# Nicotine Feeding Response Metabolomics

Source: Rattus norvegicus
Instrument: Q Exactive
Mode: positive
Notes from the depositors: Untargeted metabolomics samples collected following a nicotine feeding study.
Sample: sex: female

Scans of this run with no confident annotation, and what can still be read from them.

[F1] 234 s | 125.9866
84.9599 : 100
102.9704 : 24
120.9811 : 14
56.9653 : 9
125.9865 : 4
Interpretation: Likely calcium adduct ion: CaC3H4NO2+.

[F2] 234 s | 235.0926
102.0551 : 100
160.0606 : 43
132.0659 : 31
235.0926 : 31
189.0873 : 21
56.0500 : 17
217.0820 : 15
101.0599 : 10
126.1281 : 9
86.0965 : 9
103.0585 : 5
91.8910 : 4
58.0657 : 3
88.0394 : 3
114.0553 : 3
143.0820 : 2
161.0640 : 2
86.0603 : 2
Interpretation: Likely Ethylenediaminetriacetic acid, O=C(O)CNCCN(CC(=O)O)CC(=O)O (C8H14N2O6, [M+H]+).
Candidates for C8H14N2O6 [M+H]+, with the chance of each: Ethylenediaminetriacetic acid, O=C(O)CNCCN(CC(=O)O)CC(=O)O (70%); other (30%)
Fragment ions: 56.0500 C3H6N+; 86.0965 C5H12N+; 101.0599 C5H9O2+; 102.0551 C4H8NO2+ from *CCNCC(=O)O; 132.0659 C5H10NO3+; 160.0606 C6H10NO4+ from *CCN(CC(=O)O)CC(=O)O; 189.0873 C7H13N2O4+ (loss of CH2O2); 217.0820 C8H13N2O5+ (loss of H2O); 235.0926 C8H15N2O6+ (precursor)

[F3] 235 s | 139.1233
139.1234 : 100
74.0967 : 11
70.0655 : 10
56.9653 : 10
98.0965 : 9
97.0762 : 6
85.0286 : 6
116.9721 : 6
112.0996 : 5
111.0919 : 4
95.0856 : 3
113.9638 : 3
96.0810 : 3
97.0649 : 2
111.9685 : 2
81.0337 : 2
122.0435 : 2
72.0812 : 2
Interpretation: Tentative composition C8H15N2+. This spectrum alone may not be enough to confirm it.
Fragment ions: 70.0655 C4H8N+ (loss of C4H7N); 72.0812 C4H10N+ (loss of C4H5N); 74.0967 C4H12N+ (loss of C4H3N); 95.0856 C7H11+ (loss of CH4N2); 96.0810 C6H10N+ (loss of C2H5N); 97.0762 C5H9N2+ (loss of C3H6); 98.0965 C6H12N+ (loss of C2H3N); 111.0919 C6H11N2+ (loss of C2H4); 139.1234 C8H15N2+ (precursor)

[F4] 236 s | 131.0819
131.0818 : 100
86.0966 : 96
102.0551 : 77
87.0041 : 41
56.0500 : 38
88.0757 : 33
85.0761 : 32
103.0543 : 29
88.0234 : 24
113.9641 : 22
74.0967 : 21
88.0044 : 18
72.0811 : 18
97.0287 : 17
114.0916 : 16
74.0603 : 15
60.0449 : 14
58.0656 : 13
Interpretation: Ion C5H11N2O2+, likely [M+H]+ of C5H10N2O2; structure open.

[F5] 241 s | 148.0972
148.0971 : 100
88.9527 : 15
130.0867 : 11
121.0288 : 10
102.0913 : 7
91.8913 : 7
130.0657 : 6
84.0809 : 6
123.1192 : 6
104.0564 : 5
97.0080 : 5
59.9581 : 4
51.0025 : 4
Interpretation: The ion is C6H14NO3+.

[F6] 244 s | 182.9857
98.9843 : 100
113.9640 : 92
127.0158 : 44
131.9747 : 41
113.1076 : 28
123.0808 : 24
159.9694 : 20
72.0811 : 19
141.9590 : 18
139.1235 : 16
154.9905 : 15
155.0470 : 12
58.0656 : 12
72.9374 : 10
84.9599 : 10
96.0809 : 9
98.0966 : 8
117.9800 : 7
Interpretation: Reads as inorganic or metal-containing ion.

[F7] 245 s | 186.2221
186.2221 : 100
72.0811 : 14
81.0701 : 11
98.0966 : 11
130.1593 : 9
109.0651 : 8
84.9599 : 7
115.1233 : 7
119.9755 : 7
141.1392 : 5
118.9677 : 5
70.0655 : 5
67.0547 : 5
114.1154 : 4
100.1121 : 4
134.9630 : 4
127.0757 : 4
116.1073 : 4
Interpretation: Tentative composition C12H28N+.

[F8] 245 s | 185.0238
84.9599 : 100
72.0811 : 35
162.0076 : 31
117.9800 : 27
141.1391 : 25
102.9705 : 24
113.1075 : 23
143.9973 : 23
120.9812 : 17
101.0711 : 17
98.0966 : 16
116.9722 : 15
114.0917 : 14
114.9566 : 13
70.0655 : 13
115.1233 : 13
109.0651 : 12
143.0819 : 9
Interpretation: Reads as inorganic or metal-containing ion. A better scan would help confirm this.

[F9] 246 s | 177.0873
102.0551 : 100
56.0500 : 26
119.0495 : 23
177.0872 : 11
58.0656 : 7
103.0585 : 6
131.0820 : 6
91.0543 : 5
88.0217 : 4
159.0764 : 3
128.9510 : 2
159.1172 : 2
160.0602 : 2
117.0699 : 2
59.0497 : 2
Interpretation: Likely Ethylenediaminediacetic acid, O=C(O)CNCCNCC(=O)O (C6H12N2O4, [M+H]+). Class: Carboxylic acids and derivatives.
Candidates for C6H12N2O4 [M+H]+, with the chance of each: Ethylenediaminediacetic acid, O=C(O)CNCCNCC(=O)O (72%); 2-[2-aminoethyl(carboxymethyl)amino]acetic acid, NCCN(CC(=O)O)CC(=O)O (11%); other (17%)
Fragment ions: 56.0500 C3H6N+; 58.0656 C3H8N+; 102.0551 C4H8NO2+ from *CCNCC(=O)O; 131.0820 C5H11N2O2+ (loss of CH2O2); 177.0872 C6H13N2O4+ (precursor)

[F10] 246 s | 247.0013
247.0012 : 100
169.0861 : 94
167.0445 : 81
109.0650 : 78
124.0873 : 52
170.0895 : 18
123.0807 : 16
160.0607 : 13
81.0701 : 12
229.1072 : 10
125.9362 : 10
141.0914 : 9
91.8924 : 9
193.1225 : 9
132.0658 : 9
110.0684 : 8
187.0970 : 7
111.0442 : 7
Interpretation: Losses from the precursor: SO3 to 167.0445. Small ions: 111.0442 C6H7O2+.

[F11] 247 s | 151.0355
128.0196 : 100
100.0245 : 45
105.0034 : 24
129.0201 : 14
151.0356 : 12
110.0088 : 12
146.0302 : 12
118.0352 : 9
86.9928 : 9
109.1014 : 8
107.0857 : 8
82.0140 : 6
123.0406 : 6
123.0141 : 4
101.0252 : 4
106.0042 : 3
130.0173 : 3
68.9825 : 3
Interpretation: Likely magnesium adduct ion: MgC5H7N2O2+.

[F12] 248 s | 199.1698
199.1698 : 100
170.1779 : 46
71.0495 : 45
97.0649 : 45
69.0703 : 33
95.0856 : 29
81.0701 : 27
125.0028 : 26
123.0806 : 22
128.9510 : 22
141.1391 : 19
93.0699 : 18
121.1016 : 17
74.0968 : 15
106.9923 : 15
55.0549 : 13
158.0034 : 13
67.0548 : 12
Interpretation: Ion C12H23O2+, likely [M+H]+ of C12H22O2; structure open.
Fragment ions: 55.0549 C4H7+; 67.0548 C5H7+; 69.0703 C5H9+; 71.0495 C4H7O+; 81.0701 C6H9+; 93.0699 C7H9+; 95.0856 C7H11+; 97.0649 C6H9O+; 121.1016 C9H13+ (loss of C3H10O2); 199.1698 C12H23O2+ (precursor)

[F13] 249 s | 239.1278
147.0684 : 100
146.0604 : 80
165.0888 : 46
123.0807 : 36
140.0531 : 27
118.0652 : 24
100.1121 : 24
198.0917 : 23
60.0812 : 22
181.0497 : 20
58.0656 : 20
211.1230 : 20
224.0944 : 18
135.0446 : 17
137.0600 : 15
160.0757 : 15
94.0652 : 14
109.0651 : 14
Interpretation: Small ions: 123.0807 C8H11O+, 118.0652 C8H8N+, 109.0651 C7H9O+, 100.1121 C6H14N+, 94.0652 C6H8N+, 60.0812 C3H10N+, 58.0656 C3H8N+.

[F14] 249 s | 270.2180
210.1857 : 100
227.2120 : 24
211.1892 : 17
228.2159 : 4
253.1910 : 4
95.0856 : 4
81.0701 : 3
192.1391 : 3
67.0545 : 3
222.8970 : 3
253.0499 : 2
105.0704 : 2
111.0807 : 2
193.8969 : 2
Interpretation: Ion C14H28N3O2+, likely [M+H]+ of C14H27N3O2; structure open.
Fragment ions: 210.1857 C13H24NO+ (loss of CH4N2O); 227.2120 C13H27N2O+ (loss of HNCO); 253.1910 C14H25N2O2+ (loss of NH3)

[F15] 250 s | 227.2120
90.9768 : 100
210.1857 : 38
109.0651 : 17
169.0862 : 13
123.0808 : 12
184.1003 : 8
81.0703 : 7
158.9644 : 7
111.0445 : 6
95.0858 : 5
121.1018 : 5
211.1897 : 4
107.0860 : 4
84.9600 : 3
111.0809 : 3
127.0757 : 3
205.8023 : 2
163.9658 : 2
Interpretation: Tentative composition C13H27N2O+. Much of the strong signal is not assigned to this ion.

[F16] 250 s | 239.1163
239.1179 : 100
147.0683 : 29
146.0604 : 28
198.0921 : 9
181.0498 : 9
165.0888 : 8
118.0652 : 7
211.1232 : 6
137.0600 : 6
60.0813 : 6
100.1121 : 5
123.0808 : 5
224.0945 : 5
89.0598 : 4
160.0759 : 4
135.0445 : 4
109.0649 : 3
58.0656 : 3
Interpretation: Small ions: 123.0808 C8H11O+, 118.0652 C8H8N+, 109.0649 C7H9O+, 100.1121 C6H14N+, 89.0598 C4H9O2+, 60.0813 C3H10N+, 58.0656 C3H8N+.

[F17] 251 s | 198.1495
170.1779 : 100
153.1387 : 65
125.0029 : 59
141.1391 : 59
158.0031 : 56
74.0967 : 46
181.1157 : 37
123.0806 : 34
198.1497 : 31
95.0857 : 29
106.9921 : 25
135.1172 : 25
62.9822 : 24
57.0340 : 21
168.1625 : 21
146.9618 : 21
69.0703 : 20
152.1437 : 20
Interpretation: Tentative composition C11H20NO2+. A better scan would help confirm this. Much of the strong signal is not assigned to this ion.

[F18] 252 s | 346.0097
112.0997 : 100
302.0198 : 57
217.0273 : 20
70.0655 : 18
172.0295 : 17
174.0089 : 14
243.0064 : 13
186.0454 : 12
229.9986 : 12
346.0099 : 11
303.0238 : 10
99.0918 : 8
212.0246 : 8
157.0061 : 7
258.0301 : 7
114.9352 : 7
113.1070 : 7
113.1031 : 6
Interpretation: Losses from the precursor: CO2 to 302.0198. Small ions: 113.1070 C6H13N2+, 99.0918 C5H11N2+, 70.0655 C4H8N+.

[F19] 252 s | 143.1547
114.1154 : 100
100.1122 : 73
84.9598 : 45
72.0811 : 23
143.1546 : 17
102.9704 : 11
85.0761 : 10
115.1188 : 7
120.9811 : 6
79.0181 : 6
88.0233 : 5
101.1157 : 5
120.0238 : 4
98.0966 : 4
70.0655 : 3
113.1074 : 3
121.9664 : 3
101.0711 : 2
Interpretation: Ion C8H19N2+, likely [M+H]+ of C8H18N2; structure open.
Fragment ions: 72.0811 C4H10N+ (loss of C4H9N); 85.0761 C4H9N2+ (loss of C4H10); 100.1122 C6H14N+ (loss of C2H5N); 143.1546 C8H19N2+ (precursor)

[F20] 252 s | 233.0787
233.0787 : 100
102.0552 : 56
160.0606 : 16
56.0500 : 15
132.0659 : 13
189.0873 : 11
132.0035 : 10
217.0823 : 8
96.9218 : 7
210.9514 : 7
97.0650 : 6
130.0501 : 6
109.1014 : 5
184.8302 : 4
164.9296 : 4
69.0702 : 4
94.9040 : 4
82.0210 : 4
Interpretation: The ion is C11H14NaO4+. This ion alone may not settle the call.

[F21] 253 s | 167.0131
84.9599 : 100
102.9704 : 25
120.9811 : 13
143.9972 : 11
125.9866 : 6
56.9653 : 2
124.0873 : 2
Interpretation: Reads as inorganic or metal-containing ion.

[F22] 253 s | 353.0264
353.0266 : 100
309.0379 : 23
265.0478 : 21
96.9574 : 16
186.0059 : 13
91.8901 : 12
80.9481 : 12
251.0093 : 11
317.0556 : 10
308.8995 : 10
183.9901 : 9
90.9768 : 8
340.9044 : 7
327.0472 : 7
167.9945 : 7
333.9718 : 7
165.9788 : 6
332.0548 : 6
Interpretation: Tentative composition C16H10NaO8+. A better scan would help confirm this.

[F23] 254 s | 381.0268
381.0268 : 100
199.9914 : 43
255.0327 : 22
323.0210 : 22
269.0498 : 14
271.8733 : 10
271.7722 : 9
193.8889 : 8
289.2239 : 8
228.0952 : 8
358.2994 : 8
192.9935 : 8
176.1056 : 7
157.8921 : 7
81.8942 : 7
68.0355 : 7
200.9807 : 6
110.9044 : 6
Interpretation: Ion C14H10ClF4N2O4+, likely [M+H]+ of C14H9ClF4N2O4; structure open. A better scan would help confirm this.
Candidates for C14H9ClF4N2O4 [M+H]+, with the chance of each: flufenpyr, Cc1c(C(F)(F)F)cnn(-c2cc(OCC(=O)O)c(Cl)cc2F)c1=O (25%); other (75%)
Fragment ions: 199.9914 C8H4ClFNO2+; 255.0327 C11H9ClFN2O2+; 269.0498 C12H9F2NO4+•; 323.0210 C12H8ClF4N2O2+ (loss of C2H2O2); 381.0268 C14H10ClF4N2O4+ (precursor)

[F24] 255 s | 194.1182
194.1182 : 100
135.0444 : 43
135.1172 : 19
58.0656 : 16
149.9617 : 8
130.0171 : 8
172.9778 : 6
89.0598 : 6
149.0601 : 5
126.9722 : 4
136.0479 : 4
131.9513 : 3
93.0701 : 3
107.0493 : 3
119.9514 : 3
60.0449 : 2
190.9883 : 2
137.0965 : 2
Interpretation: Tentative composition C11H16NO2+.
Candidates for C11H16NO2 [M]+, with the chance of each: (3-carboxyphenyl)methyl-trimethylazanium, C[N+](C)(C)Cc1cccc(C(=O)O)c1 (45%); (4-carboxyphenyl)methyl-trimethylazanium, C[N+](C)(C)Cc1ccc(C(=O)O)cc1 (5%); other (50%)
Fragment ions: 58.0656 C3H8N+; 60.0449 C2H6NO+; 93.0701 C7H9+; 107.0493 C7H7O+ (loss of C4H9NO); 135.0444 C8H7O2+ (loss of C3H9N); 135.1172 C10H15+ (loss of CHNO2); 137.0965 C9H13O+ (loss of C2H3NO); 149.0601 C9H9O2+ (loss of C2H7N); 194.1182 C11H16NO2+ (precursor)

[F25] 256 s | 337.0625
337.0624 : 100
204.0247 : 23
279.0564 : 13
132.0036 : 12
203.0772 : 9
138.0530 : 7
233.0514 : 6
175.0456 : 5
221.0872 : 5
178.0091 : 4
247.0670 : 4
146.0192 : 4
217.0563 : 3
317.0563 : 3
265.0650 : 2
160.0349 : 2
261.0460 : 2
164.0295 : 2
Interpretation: Losses from the precursor: HF to 317.0563.
